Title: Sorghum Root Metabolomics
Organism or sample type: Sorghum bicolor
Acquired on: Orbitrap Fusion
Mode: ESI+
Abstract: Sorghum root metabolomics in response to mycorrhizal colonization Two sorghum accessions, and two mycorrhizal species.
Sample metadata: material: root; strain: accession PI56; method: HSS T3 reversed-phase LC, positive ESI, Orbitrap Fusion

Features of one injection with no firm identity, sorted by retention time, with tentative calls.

MsmsSpectrum(id=1, rtS=929, chargeState="1+", selectedIonMz=325.2006, masses=[103.0926,153.0546,181.0496,181.1220,191.1067,209.1169,237.1113], heights=[4,8,5,4,10,100,11], annotation=["","C8H9O3+","C9H9O4+","C11H17O2+","C12H15O2+","C12H17O3+","C13H17O4+"])
Interpretation: C18H29O5+; most likely C18H28O5 as [M+H]+. No structure assigned.

MsmsSpectrum(id=2, rtS=931, chargeState="1+", selectedIonMz=454.2933, masses=[145.9551,155.0114,282.2784,313.2733], heights=[5,6,14,100], annotation=["","","C18H36NO+","C19H37O3+"])
Interpretation: A weak lead: LPE 16:0, C21H44NO7P, [M+H]+.

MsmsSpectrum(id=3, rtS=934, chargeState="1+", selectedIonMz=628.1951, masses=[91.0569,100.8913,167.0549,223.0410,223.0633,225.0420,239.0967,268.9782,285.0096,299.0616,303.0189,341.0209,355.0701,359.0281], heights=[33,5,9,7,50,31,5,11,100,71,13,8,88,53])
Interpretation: Likely siloxane background ion.

MsmsSpectrum(id=4, rtS=935, chargeState="1+", selectedIonMz=247.1670, masses=[90.9231,102.8026,115.4122,124.0864,148.0867,173.5080,209.4826], heights=[6,6,6,100,11,42,7], annotation=["","","","C6H10N3+","C8H10N3+","",""])
Interpretation: Tentative composition C12H19N6+. This scan alone may not settle the call.

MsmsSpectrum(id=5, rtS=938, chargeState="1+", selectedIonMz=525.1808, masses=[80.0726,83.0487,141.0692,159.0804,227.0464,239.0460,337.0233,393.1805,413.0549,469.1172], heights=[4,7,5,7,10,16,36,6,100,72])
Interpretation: Tentative composition C25H35O8P2+.

MsmsSpectrum(id=6, rtS=939, chargeState="1+", selectedIonMz=885.3671, masses=[83.0487,91.0538,119.0850,377.0549,453.0875,455.1020,493.1181,495.1330,531.1327,571.1642,611.1962,649.2117,689.2429,729.2743], heights=[5,23,100,23,5,6,8,7,5,25,10,13,21,7], annotation=["C5H7O+","C7H7+","C9H11+","C21H14O5P+","C27H18O5P+","C27H20O5P+","C30H22O5P+","C30H24O5P+","C33H24O5P+","C36H28O5P+","C39H32O5P+","C42H34O5P+","C45H38O5P+",""])
Interpretation: [M+H]+ of C53H58O8P2; best candidate, uncertain: CC(C)(c1ccccc1)c1ccc(OP2(=O)OCC3(CO2)COP(=O)(Oc2ccc(C(C)(C)c4ccccc4)cc2C(C)(C)c2ccccc2)OC3)c(C(C)(C)c2ccccc2)c1.
Possible structures for C53H58O8P2 [M+H]+ (probability): CC(C)(c1ccccc1)c1ccc(OP2(=O)OCC3(CO2)COP(=O)(Oc2ccc(C(C)(C)c4ccccc4)cc2C(C)(C)c2ccccc2)OC3)c(C(C)(C)c2ccccc2)c1 (58%) | other (42%)

MsmsSpectrum(id=7, rtS=940, chargeState="1+", selectedIonMz=513.3059, masses=[81.0694,85.0279,95.0851,109.1006,113.0228,121.1006,123.1164,133.1006,135.1163,141.0178,161.1321,245.2260,263.2367,337.2738], heights=[77,37,100,67,32,45,40,35,34,81,35,38,58,78], annotation=["C6H9+","C4H5O2+","C7H11+","C8H13+","C5H5O3+","C9H13+","C9H15+","C10H13+","C10H15+","C6H5O4+","C12H17+","C18H29+","C18H31O+",""])
Interpretation: Tentatively CCCCCCCCC=CCCCCCCCC(=O)OCC(O)COC(=O)CC(O)(CC(=O)O)C(=O)O or a related isomer (C27H46O10, [M+H-H2O]+). Likely class: Fatty Acyls.

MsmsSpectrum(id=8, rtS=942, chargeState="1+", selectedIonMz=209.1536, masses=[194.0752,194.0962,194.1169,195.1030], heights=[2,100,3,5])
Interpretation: Tentative composition C13H21O2+. May be an in-source fragment. Some main peaks are unassigned, so the spectrum may be mixed.

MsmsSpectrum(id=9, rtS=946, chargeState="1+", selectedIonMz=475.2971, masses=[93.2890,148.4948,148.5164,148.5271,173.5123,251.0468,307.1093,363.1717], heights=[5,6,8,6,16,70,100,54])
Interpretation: C28H44O4P+; most likely C28H43O4P as [M+H]+. No structure assigned.

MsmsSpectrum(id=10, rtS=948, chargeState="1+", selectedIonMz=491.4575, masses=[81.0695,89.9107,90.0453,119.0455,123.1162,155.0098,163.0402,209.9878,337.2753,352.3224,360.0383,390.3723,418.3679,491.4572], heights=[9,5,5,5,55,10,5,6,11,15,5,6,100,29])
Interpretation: C31H59N2O2+; most likely C31H58N2O2 as [M+H]+. No structure assigned.

MsmsSpectrum(id=11, rtS=949, chargeState="1+", selectedIonMz=859.6048, masses=[129.1235,195.1934,288.9923,302.3673,315.1567,316.8435,441.2974,441.3602], heights=[4,5,5,5,13,5,100,9], annotation=["","","","","","","C28H41O4+",""])
Interpretation: Tentatively Diisononyl phthalate, CC(C)CCCCCCOC(=O)c1ccccc1C(=O)OCCCCCCC(C)C or a related isomer (C26H42O4, [2M+Na]+). Likely class: Benzene and substituted derivatives. Another ion of the same compound would help confirm this.

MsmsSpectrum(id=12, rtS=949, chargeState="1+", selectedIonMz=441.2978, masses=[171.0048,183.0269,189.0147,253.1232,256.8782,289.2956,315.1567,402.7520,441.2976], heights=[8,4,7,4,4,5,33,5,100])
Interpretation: Ion formula C26H42NaO4+; adduct and structure open.

MsmsSpectrum(id=13, rtS=950, chargeState="1+", selectedIonMz=475.2966, masses=[83.9863,120.9978,203.1361,251.0464,307.1089,363.1225,363.1718,469.0917], heights=[4,4,4,71,100,7,45,4], annotation=["","","","C12H12O4P+","C16H20O4P+","","",""])
Interpretation: C28H44O4P+; most likely C28H43O4P as [M+H]+. No structure assigned. Likely class: Organic phosphoric acids and derivatives.
Possible structures for C28H43O4P [M+H]+ (probability): bis(2,4-ditert-butylphenyl) hydrogen phosphate, CC(C)(C)c1ccc(OP(=O)(O)Oc2ccc(C(C)(C)C)cc2C(C)(C)C)c(C(C)(C)C)c1 (30%) | bis(2,6-ditert-butylphenyl) hydrogen phosphate, CC(C)(C)c1cccc(C(C)(C)C)c1OP(=O)(O)Oc1c(C(C)(C)C)cccc1C(C)(C)C (7%) | CC(C)(C)CC(C)(C)c1ccc(OP(=O)(O)Oc2ccc(C(C)(C)CC(C)(C)C)cc2)cc1 (4%) | bis(3,5-ditert-butylphenyl) hydrogen phosphate, CC(C)(C)c1cc(OP(=O)(O)Oc2cc(C(C)(C)C)cc(C(C)(C)C)c2)cc(C(C)(C)C)c1 (3%) | other (56%)

MsmsSpectrum(id=14, rtS=951, chargeState="1+", selectedIonMz=235.1693, masses=[112.0869,123.0437,163.0754,179.1066,219.1386,235.1693], heights=[3,10,4,100,4,63], annotation=["","C7H7O2+","","C11H15O2+ (piece *c1cc(C=O)cc(C(C)(C)C)c1O)","","C15H23O2+ (precursor)"])
Interpretation: Likely 3,5-Ditert-butyl-4-hydroxybenzaldehyde, CC(C)(C)c1cc(C=O)cc(C(C)(C)C)c1O (C15H22O2, [M+H]+).
Possible structures for C15H22O2 [M+H]+ (probability): 3,5-Ditert-butyl-4-hydroxybenzaldehyde, CC(C)(C)c1cc(C=O)cc(C(C)(C)C)c1O (90%) | 3,5-Di-tert-butylsalicylaldehyde, CC(C)(C)c1cc(C=O)c(O)c(C(C)(C)C)c1 (5%) | other (5%)

MsmsSpectrum(id=15, rtS=951, chargeState="1+", selectedIonMz=452.3219, masses=[89.0592,101.0955,107.0698,111.0437,129.0542,145.1220,155.0701,157.0858,163.1327,173.0807,217.1070,255.1582,261.1335,317.1978], heights=[53,8,17,13,4,26,100,20,50,23,19,3,12,9], annotation=["C4H9O2+","C6H13O+ (piece *CCOCCCC)","C4H11O3+","C6H7O2+","","C8H17O2+ (piece *CCOCCOCCCC)","C8H11O3+","C8H13O3+","C8H19O3+ (piece *OCCOCCOCCCC)","C8H13O4+","C10H17O5+","","",""])
Interpretation: Likely Bis[2-(2-butoxyethoxy)ethyl] hexandioate, CCCCOCCOCCOC(=O)CCCCC(=O)OCCOCCOCCCC (C22H42O8, [M+NH4]+).
Possible structures for C22H42O8 [M+NH4]+ (probability): Bis[2-(2-butoxyethoxy)ethyl] hexandioate, CCCCOCCOCCOC(=O)CCCCC(=O)OCCOCCOCCCC (71%) | bis[2-(2-butoxyethoxy)ethyl] 2-propylpropanedioate, CCCCOCCOCCOC(=O)C(CCC)C(=O)OCCOCCOCCCC (3%) | other (26%)

MsmsSpectrum(id=16, rtS=952, chargeState="1+", selectedIonMz=249.1849, masses=[88.1099,117.0695,118.0772,137.0594,145.1014,160.1239,161.0956,175.1119,193.1222,193.1422,226.0414,249.1847], heights=[3,3,12,33,3,6,12,3,100,5,4,17], annotation=["","","C9H10+•","C8H9O2+","","","C11H13O+","","C12H17O2+ (piece *c1cc(C(C)=O)cc(C(C)(C)C)c1O)","","","C16H25O2+ (precursor)"])
Interpretation: Likely 3',5'-Bis(tert-butyl)-4'-hydroxyacetophenone, CC(=O)c1cc(C(C)(C)C)c(O)c(C(C)(C)C)c1 (C16H24O2, [M+H]+).
Possible structures for C16H24O2 [M+H]+ (probability): 3',5'-Bis(tert-butyl)-4'-hydroxyacetophenone, CC(=O)c1cc(C(C)(C)C)c(O)c(C(C)(C)C)c1 (82%) | 1-(3,5-dibutyl-4-hydroxyphenyl)ethanone, CCCCc1cc(C(C)=O)cc(CCCC)c1O (4%) | other (14%)

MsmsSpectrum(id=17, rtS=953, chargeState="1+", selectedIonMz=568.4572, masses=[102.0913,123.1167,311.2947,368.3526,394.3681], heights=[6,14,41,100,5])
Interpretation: Ion formula C33H62NO6+; adduct and structure open.

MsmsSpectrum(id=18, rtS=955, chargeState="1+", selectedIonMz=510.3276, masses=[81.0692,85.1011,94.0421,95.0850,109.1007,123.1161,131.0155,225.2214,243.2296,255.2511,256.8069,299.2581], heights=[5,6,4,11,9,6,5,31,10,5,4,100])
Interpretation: C24H48NO10+; most likely C24H44O10 as [M+NH4]+. No structure assigned.

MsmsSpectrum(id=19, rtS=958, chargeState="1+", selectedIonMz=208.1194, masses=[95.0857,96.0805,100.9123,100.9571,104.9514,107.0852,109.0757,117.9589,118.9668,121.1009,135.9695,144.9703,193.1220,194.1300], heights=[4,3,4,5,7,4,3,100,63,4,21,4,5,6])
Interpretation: Likely inorganic or metal-containing ion.

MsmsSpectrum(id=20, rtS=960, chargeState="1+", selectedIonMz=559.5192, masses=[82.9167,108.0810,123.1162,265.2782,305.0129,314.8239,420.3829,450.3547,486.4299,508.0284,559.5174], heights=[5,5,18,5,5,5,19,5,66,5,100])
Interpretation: Tentative composition C34H68N2NaO2+. Another ion of the same compound would help confirm this.

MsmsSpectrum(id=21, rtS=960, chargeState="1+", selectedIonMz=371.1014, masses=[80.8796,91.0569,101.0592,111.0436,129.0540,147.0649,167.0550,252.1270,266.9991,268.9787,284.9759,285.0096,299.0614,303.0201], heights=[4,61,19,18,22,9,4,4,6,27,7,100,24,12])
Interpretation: Likely siloxane background ion.

MsmsSpectrum(id=22, rtS=963, chargeState="1+", selectedIonMz=363.1592, masses=[115.8992,137.8791,307.0954,363.1586], heights=[3,3,7,100], annotation=["","","C19H15O4+","C23H23O4+ (precursor)"])
Interpretation: Tentative composition C23H23O4+.

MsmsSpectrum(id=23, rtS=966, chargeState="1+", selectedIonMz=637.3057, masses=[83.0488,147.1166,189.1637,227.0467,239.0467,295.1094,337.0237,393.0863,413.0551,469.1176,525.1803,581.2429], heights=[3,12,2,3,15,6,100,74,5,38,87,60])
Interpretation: [M+H]+ of C33H50O8P2; best candidate, uncertain: CC(C)(C)c1ccc(OP2(=O)OCC3(CO2)COP(=O)(Oc2ccc(C(C)(C)C)cc2C(C)(C)C)OC3)c(C(C)(C)C)c1.

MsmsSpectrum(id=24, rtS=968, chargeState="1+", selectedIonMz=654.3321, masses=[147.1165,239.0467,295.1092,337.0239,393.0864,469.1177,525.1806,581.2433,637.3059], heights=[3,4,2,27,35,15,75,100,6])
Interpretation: Tentative composition C33H54NO8P2+. This scan alone may not settle the call.

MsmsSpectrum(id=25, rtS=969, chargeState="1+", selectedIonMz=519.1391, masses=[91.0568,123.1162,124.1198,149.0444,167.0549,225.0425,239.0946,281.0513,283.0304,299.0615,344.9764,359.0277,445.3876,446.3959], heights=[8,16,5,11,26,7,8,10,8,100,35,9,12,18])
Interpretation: Likely siloxane background ion.

MsmsSpectrum(id=26, rtS=971, chargeState="1+", selectedIonMz=293.1749, masses=[121.0278,123.0237,149.0228,177.9863], heights=[9,10,100,6], annotation=["C7H5O2+","","C8H5O3+",""])
Interpretation: C17H25O4+; most likely C17H24O4 as [M+H]+. No structure assigned. Likely class: Benzene and substituted derivatives.
Possible structures for C17H24O4 [M+H]+ (probability): monoisononyl phthalate, CC(C)CCCCCCOC(=O)c1ccccc1C(=O)O (28%) | 2-nonoxycarbonylbenzoic acid, CCCCCCCCCOC(=O)c1ccccc1C(=O)O (8%) | 1-O-butyl 2-O-pentyl benzene-1,2-dicarboxylate, CCCCCOC(=O)c1ccccc1C(=O)OCCCC (3%) | other (61%)

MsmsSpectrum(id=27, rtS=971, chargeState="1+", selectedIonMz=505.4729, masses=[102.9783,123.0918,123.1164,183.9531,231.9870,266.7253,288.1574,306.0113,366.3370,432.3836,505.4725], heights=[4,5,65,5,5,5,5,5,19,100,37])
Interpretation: C32H61N2O2+; most likely C32H60N2O2 as [M+H]+. No structure assigned.

MsmsSpectrum(id=28, rtS=977, chargeState="1+", selectedIonMz=441.2978, masses=[95.9883,171.0047,189.0153,229.0125,315.1562,388.4073,441.2975], heights=[4,13,10,4,54,4,100], annotation=["","","C8H6NaO4+","","C17H24NaO4+","","C26H42NaO4+ (precursor)"])
Interpretation: Tentatively Diisononyl phthalate, CC(C)CCCCCCOC(=O)c1ccccc1C(=O)OCCCCCCC(C)C or a related isomer (C26H42O4, [M+Na]+).
Possible structures for C26H42O4 [M+Na]+ (probability): Diisononyl phthalate, CC(C)CCCCCCOC(=O)c1ccccc1C(=O)OCCCCCCC(C)C (63%) | Bis(3,5,5-trimethylhexyl) phthalate, CC(CCOC(=O)c1ccccc1C(=O)OCCC(C)CC(C)(C)C)CC(C)(C)C (9%) | Dinonyl phthalate, CCCCCCCCCOC(=O)c1ccccc1C(=O)OCCCCCCCCC (5%) | Di(2,6-dimethyl-4-heptyl) phthalate, CC(C)CC(CC(C)C)OC(=O)c1ccccc1C(=O)OC(CC(C)C)CC(C)C (4%) | other (19%)

MsmsSpectrum(id=29, rtS=977, chargeState="1+", selectedIonMz=475.2972, masses=[130.8515,251.0461,307.1088,363.1717,370.2974,373.9707], heights=[5,78,100,52,5,6], annotation=["","C12H12O4P+","C16H20O4P+","","",""])
Interpretation: [M+H]+ of C28H43O4P; best candidate, uncertain: bis(2,4-ditert-butylphenyl) hydrogen phosphate, CC(C)(C)c1ccc(OP(=O)(O)Oc2ccc(C(C)(C)C)cc2C(C)(C)C)c(C(C)(C)C)c1. Likely class: Organic phosphoric acids and derivatives.
Possible structures for C28H43O4P [M+H]+ (probability): bis(2,4-ditert-butylphenyl) hydrogen phosphate, CC(C)(C)c1ccc(OP(=O)(O)Oc2ccc(C(C)(C)C)cc2C(C)(C)C)c(C(C)(C)C)c1 (57%) | other (43%)
